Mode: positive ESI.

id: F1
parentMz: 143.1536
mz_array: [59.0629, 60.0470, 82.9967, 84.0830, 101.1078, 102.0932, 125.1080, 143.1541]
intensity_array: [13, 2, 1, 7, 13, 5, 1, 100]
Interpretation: By mass alone: 101.1078 C5H13N2+. No formula scored well. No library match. It comes off at 3.3 min.

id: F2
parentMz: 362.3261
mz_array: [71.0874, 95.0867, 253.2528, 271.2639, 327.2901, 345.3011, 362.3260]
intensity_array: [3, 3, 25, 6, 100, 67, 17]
annotation: [null, null, "C17H33O+", "C17H35O2+ (loss of C3H9NO2)", "C20H39O3+ (loss of H2O + NH3)", "C20H41O4+ (loss of NH3)", "precursor"]
Interpretation: Probably MG 17:0, C20H40O4, as [M+NH4]+. It comes off at 3.3 min.

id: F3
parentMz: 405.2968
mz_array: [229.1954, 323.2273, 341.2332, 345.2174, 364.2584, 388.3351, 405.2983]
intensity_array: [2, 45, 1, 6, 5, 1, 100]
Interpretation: Best ion formula, uncertain: C23H42NaO4+. Another ion of the same compound would help confirm this. It comes off at 3.3 min.

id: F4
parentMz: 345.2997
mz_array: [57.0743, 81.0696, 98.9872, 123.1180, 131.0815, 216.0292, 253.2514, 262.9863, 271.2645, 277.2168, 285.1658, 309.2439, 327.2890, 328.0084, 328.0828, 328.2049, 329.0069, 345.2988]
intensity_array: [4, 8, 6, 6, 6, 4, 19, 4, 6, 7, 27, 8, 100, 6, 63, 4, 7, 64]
annotation: [null, "C6H9+", null, null, null, null, "C17H33O+ (loss of C3H8O3)", null, "C17H35O2+ (loss of C3H6O2)", null, null, null, "C20H39O3+ (loss of H2O)", null, null, null, null, "precursor"]
Interpretation: A weak lead: MG 17:0, C20H40O4, [M+H]+. It comes off at 3.3 min.

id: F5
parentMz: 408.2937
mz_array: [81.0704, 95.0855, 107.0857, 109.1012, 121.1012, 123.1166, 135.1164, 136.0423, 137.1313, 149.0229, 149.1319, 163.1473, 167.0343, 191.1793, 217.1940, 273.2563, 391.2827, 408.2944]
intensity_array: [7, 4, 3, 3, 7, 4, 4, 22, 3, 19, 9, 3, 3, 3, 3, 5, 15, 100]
annotation: ["C6H9+", "C7H11+", "C8H11+", "C8H13+", "C9H13+", "C9H15+", "C10H15+", "C4H10NO2S+", null, null, "C11H17+", "C12H19+", null, "C14H23+", "C16H25+", "C20H33+", null, "precursor"]
Interpretation: C24H42NO2S+; most likely C24H41NO2S as [M+H]+. No structure assigned. It comes off at 3.4 min.
Chance of each structure for C24H41NO2S [M+H]+: COC(=O)C(CS)NCC=C(C)CCC=C(C)CCC=C(C)CCC=C(C)C 48%; COC(=O)C(N)CSCC=C(C)CCC=C(C)CCC=C(C)CCC=C(C)C 5%; COC(=O)C(N)CSC(C=C(C)CCC=C(C)C)CC=C(C)CCC=C(C)C 4%; other 43%

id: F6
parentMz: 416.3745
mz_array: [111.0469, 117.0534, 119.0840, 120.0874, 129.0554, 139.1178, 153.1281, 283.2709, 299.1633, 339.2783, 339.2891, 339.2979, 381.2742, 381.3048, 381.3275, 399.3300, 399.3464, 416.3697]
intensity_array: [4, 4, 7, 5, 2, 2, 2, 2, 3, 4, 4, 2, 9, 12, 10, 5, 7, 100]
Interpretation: Losses from the precursor: NH3 to 399.3464. By mass alone: 153.1281 C10H17O+, 129.0554 C6H9O3+. No formula scored well. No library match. It comes off at 3.4 min.

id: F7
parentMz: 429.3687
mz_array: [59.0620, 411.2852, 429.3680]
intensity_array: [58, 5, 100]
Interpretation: Ion formula C24H49N2O4+; adduct and structure open. Another ion of the same compound would help confirm this. It comes off at 3.4 min.

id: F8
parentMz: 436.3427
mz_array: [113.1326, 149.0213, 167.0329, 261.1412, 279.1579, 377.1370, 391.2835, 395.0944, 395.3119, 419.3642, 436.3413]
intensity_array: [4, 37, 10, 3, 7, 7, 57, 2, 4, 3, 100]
annotation: ["C8H17+", null, "C8H7O4+", null, "C16H23O4+", null, "C24H39O4+ (loss of C2H7N)", null, null, null, "precursor"]
Interpretation: Best ion formula, uncertain: C26H46NO4+. This spectrum alone may not be enough to confirm it. It comes off at 3.4 min.

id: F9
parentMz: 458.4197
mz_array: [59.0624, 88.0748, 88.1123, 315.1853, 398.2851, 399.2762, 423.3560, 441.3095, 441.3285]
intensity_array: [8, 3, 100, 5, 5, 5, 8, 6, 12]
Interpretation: By mass alone: 88.1123 C5H14N+. Formula candidates: C27H56NO4+, score 0.44. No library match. It comes off at 3.4 min.

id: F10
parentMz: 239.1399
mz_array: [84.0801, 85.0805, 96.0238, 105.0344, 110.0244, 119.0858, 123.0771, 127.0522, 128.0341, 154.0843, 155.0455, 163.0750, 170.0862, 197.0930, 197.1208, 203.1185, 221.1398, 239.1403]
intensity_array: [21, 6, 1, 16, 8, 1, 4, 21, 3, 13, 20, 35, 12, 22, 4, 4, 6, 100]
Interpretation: Losses from the precursor: 2 H2O to 203.1185, C3H6 to 197.0930. By mass alone: 128.0341 C5H6NO3+, 110.0244 C5H4NO2+, 84.0801 C5H10N+. No formula scored well. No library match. It comes off at 3.4 min.

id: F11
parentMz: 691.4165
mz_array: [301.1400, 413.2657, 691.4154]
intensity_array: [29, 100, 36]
annotation: ["C16H22NaO4+", "C24H38NaO4+", "precursor"]
Interpretation: Best ion formula, uncertain: C40H60NaO8+. It comes off at 3.4 min.

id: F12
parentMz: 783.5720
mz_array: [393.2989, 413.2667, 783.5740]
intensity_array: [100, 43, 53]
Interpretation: Best ion formula, uncertain: C46H80NaO8+. This scan alone may not settle the call. It comes off at 3.5 min.

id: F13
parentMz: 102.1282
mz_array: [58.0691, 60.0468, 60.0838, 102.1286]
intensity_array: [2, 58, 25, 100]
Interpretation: Best ion formula, uncertain: C6H16N+. It comes off at 3.5 min.

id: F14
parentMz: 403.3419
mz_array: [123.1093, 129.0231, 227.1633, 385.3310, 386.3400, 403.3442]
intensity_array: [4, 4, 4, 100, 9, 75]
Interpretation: Losses from the precursor: H2O to 385.3310. Formula candidates: C23H47O5+, score 0.87; C24H43N4O+, score 0.12. The first would be C23H46O5 as [M+H]+. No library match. It comes off at 3.5 min.

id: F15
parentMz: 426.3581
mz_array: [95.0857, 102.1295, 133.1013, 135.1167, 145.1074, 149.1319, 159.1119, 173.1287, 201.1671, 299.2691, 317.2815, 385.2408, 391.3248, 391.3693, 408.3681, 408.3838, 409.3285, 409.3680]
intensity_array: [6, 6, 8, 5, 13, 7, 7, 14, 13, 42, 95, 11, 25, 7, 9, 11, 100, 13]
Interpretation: By mass alone: 149.1319 C11H17+, 145.1074 C5H13N4O+, 135.1167 C10H15+, 133.1013 C10H13+, 95.0857 C7H11+. No formula scored well. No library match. It comes off at 3.5 min.

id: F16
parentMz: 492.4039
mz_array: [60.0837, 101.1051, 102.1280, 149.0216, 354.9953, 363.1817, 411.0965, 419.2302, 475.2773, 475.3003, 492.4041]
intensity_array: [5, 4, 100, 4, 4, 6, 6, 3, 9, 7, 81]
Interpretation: Best ion formula, uncertain: C30H54NO4+. This scan alone may not settle the call. It comes off at 3.5 min.

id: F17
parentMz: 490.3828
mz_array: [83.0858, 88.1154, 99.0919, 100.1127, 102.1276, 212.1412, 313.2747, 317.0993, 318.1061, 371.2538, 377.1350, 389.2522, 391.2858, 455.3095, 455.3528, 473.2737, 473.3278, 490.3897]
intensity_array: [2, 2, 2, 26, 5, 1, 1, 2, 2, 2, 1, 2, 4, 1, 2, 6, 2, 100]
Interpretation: By mass alone: 102.1276 C6H16N+, 100.1127 C6H14N+, 99.0919 C5H11N2+, 83.0858 C6H11+. No formula scored well. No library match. It comes off at 3.5 min.

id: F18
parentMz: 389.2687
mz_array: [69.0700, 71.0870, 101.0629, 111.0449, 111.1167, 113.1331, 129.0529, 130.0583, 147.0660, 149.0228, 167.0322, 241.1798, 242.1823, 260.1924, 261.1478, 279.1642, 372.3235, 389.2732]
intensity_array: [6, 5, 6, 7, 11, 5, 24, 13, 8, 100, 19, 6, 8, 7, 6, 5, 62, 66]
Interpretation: By mass alone: 113.1331 C8H17+, 111.1167 C8H15+, 69.0700 C5H9+. No formula scored well. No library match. It comes off at 3.5 min.

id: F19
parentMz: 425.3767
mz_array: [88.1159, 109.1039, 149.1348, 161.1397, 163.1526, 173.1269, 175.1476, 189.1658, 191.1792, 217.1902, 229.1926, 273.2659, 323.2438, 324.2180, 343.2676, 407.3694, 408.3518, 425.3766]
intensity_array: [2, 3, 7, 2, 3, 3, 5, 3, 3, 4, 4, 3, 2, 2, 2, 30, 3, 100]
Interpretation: Ion formula C30H49O+; adduct and structure open. It comes off at 3.6 min.

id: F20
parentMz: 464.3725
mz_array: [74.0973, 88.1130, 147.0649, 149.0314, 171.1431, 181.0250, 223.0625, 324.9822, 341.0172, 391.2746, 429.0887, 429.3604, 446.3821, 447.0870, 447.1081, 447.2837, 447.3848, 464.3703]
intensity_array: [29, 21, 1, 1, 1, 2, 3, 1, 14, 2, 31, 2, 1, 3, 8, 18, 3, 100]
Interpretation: Best ion formula, uncertain: C28H50NO4+. This scan alone may not settle the call. It comes off at 3.6 min.

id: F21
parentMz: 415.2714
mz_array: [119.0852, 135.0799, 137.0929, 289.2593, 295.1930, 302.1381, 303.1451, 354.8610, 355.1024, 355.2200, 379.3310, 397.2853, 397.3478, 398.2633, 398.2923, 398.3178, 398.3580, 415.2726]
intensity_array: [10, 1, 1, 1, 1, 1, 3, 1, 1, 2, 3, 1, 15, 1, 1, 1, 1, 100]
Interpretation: By mass alone: 119.0852 C9H11+. No formula scored well. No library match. It comes off at 3.6 min.

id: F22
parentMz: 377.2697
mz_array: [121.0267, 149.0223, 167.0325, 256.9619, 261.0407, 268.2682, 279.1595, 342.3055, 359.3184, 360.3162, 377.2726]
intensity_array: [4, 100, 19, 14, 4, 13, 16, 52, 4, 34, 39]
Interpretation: Best ion formula, uncertain: C23H37O4+. Another ion of the same compound would help confirm this. It comes off at 3.7 min.

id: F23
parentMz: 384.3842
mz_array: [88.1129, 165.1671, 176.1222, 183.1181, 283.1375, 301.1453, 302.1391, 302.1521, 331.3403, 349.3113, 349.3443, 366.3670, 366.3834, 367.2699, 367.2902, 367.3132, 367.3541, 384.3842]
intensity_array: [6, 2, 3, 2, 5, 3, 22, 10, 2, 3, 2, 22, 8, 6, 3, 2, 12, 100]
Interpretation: Best ion formula, uncertain: C24H50NO2+. It comes off at 3.7 min.

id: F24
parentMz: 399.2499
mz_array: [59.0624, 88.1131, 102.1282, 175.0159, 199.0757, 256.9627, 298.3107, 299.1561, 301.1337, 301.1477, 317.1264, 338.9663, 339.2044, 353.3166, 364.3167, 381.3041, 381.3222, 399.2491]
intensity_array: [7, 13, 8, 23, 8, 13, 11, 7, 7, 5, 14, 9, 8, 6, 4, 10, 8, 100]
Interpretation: Best ion formula, uncertain: C23H36NaO4+. This scan alone may not settle the call. It comes off at 3.7 min.

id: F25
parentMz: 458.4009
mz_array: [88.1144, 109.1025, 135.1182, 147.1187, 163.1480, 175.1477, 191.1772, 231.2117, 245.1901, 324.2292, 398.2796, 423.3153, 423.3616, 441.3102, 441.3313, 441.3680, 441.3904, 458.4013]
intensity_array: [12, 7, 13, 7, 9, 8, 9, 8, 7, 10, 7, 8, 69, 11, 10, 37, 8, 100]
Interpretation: Ion formula C30H52NO2+; adduct and structure open. This scan alone may not settle the call. It comes off at 3.7 min.

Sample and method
Method: positive mode QTOF lipidomics
Run type: pooled QC
Data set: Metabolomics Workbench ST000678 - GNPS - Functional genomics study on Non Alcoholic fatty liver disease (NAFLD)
